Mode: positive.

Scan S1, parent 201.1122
MEDIUM, 5-25%: 97.065 [C6H9O+]; 103.039 [C4H7O3+ loss of C6H10O]; 113.060 [C6H9O2+ loss of C4H8O2]; 119.086 [C9H11+ loss of CH6O4]; 137.096 [C9H13O+ loss of CH2O2 + H2O]; 165.091 [C10H13O2+ loss of 2 H2O]; 183.101 [C10H15O3+ loss of H2O]
STRONG, >25%: 95.086 [C7H11+]; 114.055; 123.081 [C8H11O+ loss of C2H6O3]
C10H17O4+; most likely C10H16O4 as [M+H]+. No structure assigned. Retention 2.9 min.

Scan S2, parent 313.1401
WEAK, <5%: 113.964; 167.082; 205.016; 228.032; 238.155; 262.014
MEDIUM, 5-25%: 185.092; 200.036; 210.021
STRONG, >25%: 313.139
Ion formula C14H21N2O6+; adduct and structure open. This scan alone may not settle the call. Retention 3.1 min.

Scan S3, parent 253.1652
MEDIUM, 5-25%: 109.065 [C7H9O+]; 123.081 [C8H11O+]; 125.060 [C7H9O2+]; 147.081; 147.102 [C7H15O3+]; 253.162 [C11H25O6+ precursor]
STRONG, >25%: 59.049 [C3H7O+]; 89.060 [C4H9O2+]; 103.076 [C5H11O2+]; 133.086 [C6H13O3+]
C11H25O6+; most likely C11H24O6 as [M+H]+. No structure assigned. Retention 3.1 min.
Possible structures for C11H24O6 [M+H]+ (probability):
- 2,5,8,11,14-Pentaoxahexadecan-16-ol, COCCOCCOCCOCCOCCO (21%)
- COCCOCCOCOCCOCCOC (10%)
- not listed (69%)

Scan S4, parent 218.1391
MEDIUM, 5-25%: 155.070 [C8H11O3+ loss of C2H9NO]; 155.107 [C9H15O2+ loss of CH5NO2]; 165.091 [C10H13O2+ loss of 2 H2O + NH3]; 173.081 [C8H13O4+ loss of C2H7N]
STRONG, >25%: 111.044 [C6H7O2+]; 112.048; 156.074; 173.117 [C9H17O3+ loss of CH3NO]; 174.084; 183.101 [C10H15O3+ loss of H2O + NH3]
C10H20NO4+; most likely C10H16O4 as [M+NH4]+. No structure assigned. Retention 3.2 min.

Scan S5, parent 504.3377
MEDIUM, 5-25%: 87.044 [C4H7O2+]; 99.044 [C5H7O2+]; 103.039 [C4H7O3+]; 130.159; 131.071 [C6H11O3+]
STRONG, >25%: 89.060 [C4H9O2+]; 133.086 [C6H13O3+]; 177.112 [C8H17O4+]; 459.279 [C20H43O11+ loss of C2H7N]; 504.340 [C22H50NO11+ precursor]
Tentatively CCOCCOCCOCCOCCOCCOCCOCCOCCOCCOCCO (C22H46O11, [M+NH4]+). Likely class: Organooxygen compounds. Retention 3.4 min.
Possible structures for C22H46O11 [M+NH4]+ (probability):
- CCOCCOCCOCCOCCOCCOCCOCCOCCOCCOCCO (62%)
- OCCOCCOCCOCCOCCCCOCCOCCOCCOCCOCCO (3%)
- not listed (35%)

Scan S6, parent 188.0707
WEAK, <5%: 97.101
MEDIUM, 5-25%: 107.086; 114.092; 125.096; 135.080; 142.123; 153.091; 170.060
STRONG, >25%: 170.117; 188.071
Tentative composition C11H10NO2+. Retention 3.6 min.

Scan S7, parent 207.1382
MEDIUM, 5-25%: 119.086 [C9H11+ loss of C4H8O2]; 133.101 [C10H13+ loss of C3H6O2]; 147.080 [C10H11O+ loss of C3H8O]; 147.117 [C11H15+ loss of C2H4O2]
STRONG, >25%: 149.096 [C10H13O+ loss of C3H6O]; 161.096 [C11H13O+ loss of C2H6O]; 164.070; 165.091 [C10H13O2+ loss of C3H6]; 189.127 [C13H17O+ loss of H2O]; 207.138 [C13H19O2+ precursor]
Ion formula C13H19O2+; adduct and structure open. Retention 3.8 min.

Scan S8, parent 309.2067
MEDIUM, 5-25%: 81.070 [C6H9+]; 99.081 [C6H11O+]; 109.065 [C7H9O+]; 123.081 [C8H11O+]; 273.185 [C18H25O2+ loss of 2 H2O]; 309.207 [C18H29O4+ precursor]
STRONG, >25%: 227.059; 245.070; 263.080; 291.196 [C18H27O3+ loss of H2O]
Ion formula C18H29O4+; adduct and structure open. Retention 4.1 min.

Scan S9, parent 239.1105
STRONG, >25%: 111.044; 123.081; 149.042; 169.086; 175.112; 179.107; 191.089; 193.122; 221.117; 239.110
Low-mass fragments fit 123.081 C8H11O+, 111.044 C6H7O2+. No formula scored well. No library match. Retention 4.2 min.

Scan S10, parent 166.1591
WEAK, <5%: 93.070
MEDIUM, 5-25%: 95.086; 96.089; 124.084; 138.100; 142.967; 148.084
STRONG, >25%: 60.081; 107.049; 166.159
Ion formula C11H20N+; adduct and structure open. May be an in-source fragment. Retention 4.8 min.

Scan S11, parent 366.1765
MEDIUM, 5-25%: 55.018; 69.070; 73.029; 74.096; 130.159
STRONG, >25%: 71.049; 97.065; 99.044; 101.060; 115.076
Candidate ion formulas, none certain: C15H28NO9+ 0.89. If C15H28NO9+: main product ions: 115.076 C6H11O2+, 101.060 C5H9O2+, 99.044 C5H7O2+, 97.065 C6H9O+, 73.029 C3H5O2+, 71.049 C4H7O+, 69.070 C5H9+, 55.018 C3H3O+. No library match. Retention 5.5 min.

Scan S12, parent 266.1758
MEDIUM, 5-25%: 87.044 [C4H7O2+]; 119.050 [C8H7O+]; 119.086 [C9H11+]; 120.053; 160.987; 203.143 [C14H19O+ loss of CH5NO2]; 225.112
STRONG, >25%: 161.096 [C11H13O+]; 207.102 [C12H15O3+ loss of C3H9N]; 266.174 [C15H24NO3+ precursor]
C15H24NO3+; most likely C15H20O3 as [M+NH4]+. No structure assigned. Retention 5.6 min.

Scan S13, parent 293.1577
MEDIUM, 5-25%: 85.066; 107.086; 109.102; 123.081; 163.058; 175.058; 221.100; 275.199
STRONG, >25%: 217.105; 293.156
Low-mass fragments fit 123.081 C8H11O+, 109.102 C8H13+, 107.086 C8H11+. Candidate ion formulas, none certain: C17H25O2S+ 0.36. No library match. Retention 5.6 min.

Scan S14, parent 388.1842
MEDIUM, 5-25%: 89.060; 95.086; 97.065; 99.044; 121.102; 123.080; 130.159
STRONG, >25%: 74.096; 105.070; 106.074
Low-mass fragments fit 130.159 C8H20N+, 123.080 C8H11O+, 121.102 C9H13+, 105.070 C8H9+, 99.044 C5H7O2+, 97.065 C6H9O+, 95.086 C7H11+, 89.060 C4H9O2+, 74.096 C4H12N+. No formula scored well. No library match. Retention 6.0 min.

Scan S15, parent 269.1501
WEAK, <5%: 71.049 [C4H7O+]; 81.070 [C6H9+]; 121.101
MEDIUM, 5-25%: 95.086 [C7H11+]; 109.101 [C8H13+]; 192.065 [C10H10NO3+ loss of C3H11NO]; 251.201
STRONG, >25%: 62.060 [C2H8NO+]; 208.097 [C11H14NO3+ loss of C2H7NO]; 269.150 [C13H21N2O4+ precursor]
Tentative composition C13H21N2O4+. This spectrum alone may not be enough to confirm it. Retention 6.0 min.

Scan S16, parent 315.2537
STRONG, >25%: 74.096; 81.070 [C6H9+]; 95.086 [C7H11+]; 99.081 [C6H11O+]; 109.101 [C8H13+]; 121.101 [C9H13+]; 141.010; 199.052; 257.093; 279.232 [C18H31O2+ loss of 2 H2O]
C18H35O4+; most likely C18H34O4 as [M+H]+. No structure assigned. Retention 6.1 min.

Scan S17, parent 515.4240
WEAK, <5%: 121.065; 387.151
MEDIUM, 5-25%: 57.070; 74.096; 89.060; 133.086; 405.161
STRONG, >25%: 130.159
Low-mass fragments fit 133.086 C6H13O3+, 130.159 C8H20N+, 89.060 C4H9O2+, 74.096 C4H12N+, 57.070 C4H9+. Candidate ion formulas, none certain: C29H59N2O3S+ 0.26. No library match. Retention 11.0 min.

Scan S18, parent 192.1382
WEAK, <5%: 150.956; 167.963; 168.967
MEDIUM, 5-25%: 58.065 [C3H8N+]; 105.070 [C8H9+ loss of C4H9NO]; 105.963; 106.967; 128.019
STRONG, >25%: 133.065 [C9H9O+ loss of C3H9N]; 192.138 [C12H18NO+ precursor]
Tentative composition C12H18NO+. This spectrum alone may not be enough to confirm it. Retention 11.9 min.
Possible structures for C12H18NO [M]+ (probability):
- (4-acetylphenyl)methyl-trimethylazanium, CC(=O)c1ccc(C[N+](C)(C)C)cc1 (30%)
- not listed (70%)

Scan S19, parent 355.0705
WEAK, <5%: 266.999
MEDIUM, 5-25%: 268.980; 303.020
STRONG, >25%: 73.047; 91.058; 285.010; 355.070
Likely siloxane background ion. Retention 12.7 min.

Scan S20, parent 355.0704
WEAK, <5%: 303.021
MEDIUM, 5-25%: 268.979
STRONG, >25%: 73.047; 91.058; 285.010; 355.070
Likely siloxane background ion. Retention 13.6 min.

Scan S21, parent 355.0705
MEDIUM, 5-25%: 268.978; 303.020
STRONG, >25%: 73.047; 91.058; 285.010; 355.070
Likely siloxane background ion. Retention 14.9 min.

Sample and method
Organism listed for the study: Cyanobacteria
Instrument: Q Exactive
Study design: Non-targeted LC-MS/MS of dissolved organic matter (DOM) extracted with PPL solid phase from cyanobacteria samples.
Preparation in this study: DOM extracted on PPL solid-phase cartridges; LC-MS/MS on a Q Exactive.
Extract: PPL solid phase extraction
Material: dissolved organic matter PPL extract
Title: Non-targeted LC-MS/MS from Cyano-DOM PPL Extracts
